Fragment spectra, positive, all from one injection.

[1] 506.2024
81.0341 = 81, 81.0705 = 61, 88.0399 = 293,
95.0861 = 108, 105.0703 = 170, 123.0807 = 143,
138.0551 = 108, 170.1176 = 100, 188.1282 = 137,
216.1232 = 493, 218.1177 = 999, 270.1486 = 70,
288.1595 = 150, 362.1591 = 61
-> Best ion formula, uncertain: C25H32NO10+. tR 11.7 min.
Assigned peaks: 81.0341 = C5H5O+; 81.0705 = C6H9+; 88.0399 = C3H6NO2+; 95.0861 = C7H11+; 105.0703 = C8H9+; 123.0807 = C8H11O+; 138.0551 = C7H8NO2+; 170.1176 = C9H16NO2+; 188.1282 = C9H18NO3+; 216.1232 = C10H18NO4+; 218.1177 = C13H16NO2+; 270.1486 = C17H20NO2+; 288.1595 = C17H22NO3+

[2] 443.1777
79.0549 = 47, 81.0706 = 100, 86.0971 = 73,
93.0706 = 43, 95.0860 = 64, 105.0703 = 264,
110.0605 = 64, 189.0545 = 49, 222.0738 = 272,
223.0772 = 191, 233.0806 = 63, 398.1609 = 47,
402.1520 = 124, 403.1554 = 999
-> Small ions: 110.0605 C6H8NO+, 105.0703 C8H9+, 95.0860 C7H11+, 86.0971 C5H12N+, 81.0706 C6H9+. Formula: undetermined. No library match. tR 11.7 min.

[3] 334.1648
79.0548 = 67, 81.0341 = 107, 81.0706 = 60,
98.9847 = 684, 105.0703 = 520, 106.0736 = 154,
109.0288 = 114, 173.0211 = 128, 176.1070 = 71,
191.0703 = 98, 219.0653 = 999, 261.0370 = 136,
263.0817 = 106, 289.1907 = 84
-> Best ion formula, uncertain: C18H24NO5+. tR 11.7 min.
Assigned peaks: 79.0548 = C6H7+; 81.0341 = C5H5O+; 81.0706 = C6H9+; 105.0703 = C8H9+; 109.0288 = C6H5O2+; 176.1070 = C11H14NO+; 191.0703 = C11H11O3+; 219.0653 = C12H11O4+

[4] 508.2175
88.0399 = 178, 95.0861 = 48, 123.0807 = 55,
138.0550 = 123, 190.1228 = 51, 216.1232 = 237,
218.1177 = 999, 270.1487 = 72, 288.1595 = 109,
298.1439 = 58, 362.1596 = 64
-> Best ion formula, uncertain: C25H34NO10+. tR 11.8 min.
Assigned peaks: 88.0399 = C3H6NO2+; 95.0861 = C7H11+; 123.0807 = C8H11O+; 138.0550 = C7H8NO2+; 190.1228 = C12H16NO+; 216.1232 = C10H18NO4+; 218.1177 = C13H16NO2+; 270.1487 = C17H20NO2+; 288.1595 = C17H22NO3+; 298.1439 = C18H20NO3+; 362.1596 = C19H24NO6+

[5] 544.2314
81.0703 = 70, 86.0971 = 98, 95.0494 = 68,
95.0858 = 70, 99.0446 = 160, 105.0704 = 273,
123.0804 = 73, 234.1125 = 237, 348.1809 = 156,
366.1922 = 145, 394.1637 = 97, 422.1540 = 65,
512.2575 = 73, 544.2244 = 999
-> Small ions: 123.0804 C8H11O+, 105.0704 C8H9+, 99.0446 C5H7O2+, 95.0858 C7H11+, 95.0494 C6H7O+, 86.0971 C5H12N+, 81.0703 C6H9+. Commonly read as 86.0971 (leucine or isoleucine immonium), though other structures fit. Candidate ion formulas, none certain: C30H35NNaO7+ (87% of fragment height). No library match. tR 11.8 min.

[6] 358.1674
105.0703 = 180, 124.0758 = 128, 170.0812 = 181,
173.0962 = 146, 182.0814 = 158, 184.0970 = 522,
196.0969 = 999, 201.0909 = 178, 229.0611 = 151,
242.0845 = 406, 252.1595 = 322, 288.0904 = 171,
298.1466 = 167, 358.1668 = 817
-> Neutral losses: C2H4O2 to 298.1466. Small ions: 170.0812 C8H12NO3+, 124.0758 C7H10NO+, 105.0703 C8H9+. Formula: undetermined. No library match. tR 11.8 min.

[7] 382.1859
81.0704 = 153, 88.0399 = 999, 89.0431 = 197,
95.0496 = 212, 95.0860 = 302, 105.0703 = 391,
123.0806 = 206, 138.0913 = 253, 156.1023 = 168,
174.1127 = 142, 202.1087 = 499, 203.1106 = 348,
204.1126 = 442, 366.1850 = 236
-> Best ion formula, uncertain: C19H28NO7+. tR 11.8 min.
Assigned peaks: 81.0704 = C6H9+; 88.0399 = C3H6NO2+; 95.0496 = C6H7O+; 95.0860 = C7H11+; 105.0703 = C8H9+; 123.0806 = C8H11O+; 138.0913 = C8H12NO+; 156.1023 = C8H14NO2+; 174.1127 = C8H16NO3+; 202.1087 = C9H16NO4+

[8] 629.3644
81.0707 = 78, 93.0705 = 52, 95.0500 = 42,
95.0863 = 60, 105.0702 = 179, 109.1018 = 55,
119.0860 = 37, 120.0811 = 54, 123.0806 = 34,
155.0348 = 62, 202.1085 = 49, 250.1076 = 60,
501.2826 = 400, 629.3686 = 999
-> Small ions: 123.0806 C8H11O+, 120.0811 C8H10N+, 119.0860 C9H11+, 109.1018 C8H13+, 105.0702 C8H9+, 95.0863 C7H11+, 93.0705 C7H9+. Formula: undetermined. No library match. tR 11.8 min.

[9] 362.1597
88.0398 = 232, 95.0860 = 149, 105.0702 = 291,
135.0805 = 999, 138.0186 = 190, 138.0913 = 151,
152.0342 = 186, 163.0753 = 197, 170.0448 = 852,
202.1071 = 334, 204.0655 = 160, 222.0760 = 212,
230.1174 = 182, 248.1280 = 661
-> Likely formula C19H23NO6 ([M+H]+, ion C19H24NO6+). tR 11.8 min.
Assigned peaks: 88.0398 = C3H6NO2+; 95.0860 = C7H11+; 105.0702 = C8H9+; 135.0805 = C9H11O+; 138.0186 = C6H4NO3+; 138.0913 = C8H12NO+; 152.0342 = C7H6NO3+; 163.0753 = C10H11O2+; 170.0448 = C7H8NO4+; 202.1071 = C9H16NO4+; 204.0655 = C11H10NO3+; 222.0760 = C11H12NO4+; 230.1174 = C14H16NO2+; 248.1280 = C14H18NO3+

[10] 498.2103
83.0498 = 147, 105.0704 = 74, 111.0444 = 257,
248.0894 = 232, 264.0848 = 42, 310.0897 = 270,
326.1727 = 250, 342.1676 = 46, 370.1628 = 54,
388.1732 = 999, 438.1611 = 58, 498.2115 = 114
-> Small ions: 111.0444 C6H7O2+, 105.0704 C8H9+, 83.0498 C5H7O+. Candidate ion formulas, none certain: C20H37NO11P+ (96% of fragment height); C25H33NNaO8+ (96% of fragment height). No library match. tR 11.8 min.

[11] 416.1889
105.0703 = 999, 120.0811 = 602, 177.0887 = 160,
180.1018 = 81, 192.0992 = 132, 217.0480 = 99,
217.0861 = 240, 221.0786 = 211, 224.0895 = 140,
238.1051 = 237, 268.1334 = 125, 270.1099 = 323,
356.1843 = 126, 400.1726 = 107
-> Small ions: 120.0811 C8H10N+, 105.0703 C8H9+. Commonly read as 120.0811 (phenylalanine immonium), though other structures fit. Candidate ion formulas, none certain: C17H31NNaO9+ (82% of fragment height). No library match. tR 11.8 min.

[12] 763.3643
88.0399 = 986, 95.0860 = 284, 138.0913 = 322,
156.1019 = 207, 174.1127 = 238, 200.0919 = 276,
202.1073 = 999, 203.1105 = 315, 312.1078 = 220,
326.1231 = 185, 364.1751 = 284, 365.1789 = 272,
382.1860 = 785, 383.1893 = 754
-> The ion at 382.1860 would be the monomer if this is a proton-bound dimer. Small ions: 174.1127 C8H16NO3+, 156.1019 C8H14NO2+, 138.0913 C8H12NO+, 95.0860 C7H11+, 88.0399 C3H6NO2+. Formula: undetermined. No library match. tR 11.9 min.

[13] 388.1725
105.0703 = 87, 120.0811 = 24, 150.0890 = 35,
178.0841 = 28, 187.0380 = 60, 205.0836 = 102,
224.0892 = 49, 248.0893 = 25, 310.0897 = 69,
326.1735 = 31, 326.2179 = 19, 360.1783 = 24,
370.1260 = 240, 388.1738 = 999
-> Likely formula C19H27NO6 ([M+Na]+, ion C19H27NNaO6+). A better scan would help confirm this. tR 11.9 min.
Structure candidates for C19H27NO6 [M+Na]+, most likely first: Harzianic acid, CCCC=CC=CC(O)=C1C(=O)C(CC(O)(C(=O)O)C(C)C)N(C)C1=O (32%); not listed (68%)
Assigned peaks: 105.0703 = C8H9+; 120.0811 = C8H10N+; 150.0890 = C7H13NNaO+; 178.0841 = C8H13NNaO2+; 205.0836 = C10H14NaO3+; 224.0892 = C9H15NNaO4+; 248.0893 = C11H15NNaO4+; 326.1735 = C18H25NNaO3+; 360.1783 = C18H27NNaO5+; 388.1738 = C19H27NNaO6+ precursor

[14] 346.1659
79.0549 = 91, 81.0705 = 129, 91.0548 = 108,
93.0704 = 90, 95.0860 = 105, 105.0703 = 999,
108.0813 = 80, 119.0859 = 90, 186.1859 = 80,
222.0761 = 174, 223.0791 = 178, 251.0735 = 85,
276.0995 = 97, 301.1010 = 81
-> Best ion formula, uncertain: C19H24NO5+. This ion alone may not settle the call. tR 11.9 min.
Assigned peaks: 79.0549 = C6H7+; 81.0705 = C6H9+; 91.0548 = C7H7+; 93.0704 = C7H9+; 95.0860 = C7H11+; 105.0703 = C8H9+; 108.0813 = C7H10N+; 119.0859 = C9H11+; 222.0761 = C11H12NO4+

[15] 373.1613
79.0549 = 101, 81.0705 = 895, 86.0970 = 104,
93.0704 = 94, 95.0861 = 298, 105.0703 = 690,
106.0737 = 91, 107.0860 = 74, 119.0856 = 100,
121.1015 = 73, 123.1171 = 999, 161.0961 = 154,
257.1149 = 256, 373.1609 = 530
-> Small ions: 123.1171 C9H15+, 121.1015 C9H13+, 119.0856 C9H11+, 107.0860 C8H11+, 105.0703 C8H9+, 95.0861 C7H11+, 93.0704 C7H9+, 86.0970 C5H12N+, 81.0705 C6H9+, 79.0549 C6H7+. Candidate ion formulas, none certain: C17H29N2O3S2+ (91% of fragment height); C16H25N2O8+ (85% of fragment height). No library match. tR 11.9 min.

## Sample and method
Species named by the depositors: Streptomyces
Mass spectrometer: Q Exactive
Sample: genotype: wild type; extract: methanol
Dataset: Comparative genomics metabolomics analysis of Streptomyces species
